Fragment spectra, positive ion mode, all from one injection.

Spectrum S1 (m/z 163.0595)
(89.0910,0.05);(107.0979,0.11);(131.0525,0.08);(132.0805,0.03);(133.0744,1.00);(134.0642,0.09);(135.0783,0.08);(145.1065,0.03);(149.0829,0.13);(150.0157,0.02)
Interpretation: Ion formula probably C6H11O5+. This scan alone may not settle the call. Some main peaks are unassigned, so the spectrum may be mixed. tR 637 s.

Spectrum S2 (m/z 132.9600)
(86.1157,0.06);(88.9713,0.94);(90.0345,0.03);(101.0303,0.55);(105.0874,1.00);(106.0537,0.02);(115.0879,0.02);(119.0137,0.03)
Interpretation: Reads as inorganic or metal-containing ion. This scan alone may not settle the call. tR 637 s.

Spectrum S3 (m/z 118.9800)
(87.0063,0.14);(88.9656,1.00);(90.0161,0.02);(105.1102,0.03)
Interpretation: Reads as inorganic or metal-containing ion. tR 637 s.

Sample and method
Sample origin: Homo sapiens
Acquired on: LTQ Orbitrap Velos (Thermo Scientific)
Preparation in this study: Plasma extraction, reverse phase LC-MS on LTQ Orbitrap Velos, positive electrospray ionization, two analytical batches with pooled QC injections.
This injection: material: maternal plasma
Dataset: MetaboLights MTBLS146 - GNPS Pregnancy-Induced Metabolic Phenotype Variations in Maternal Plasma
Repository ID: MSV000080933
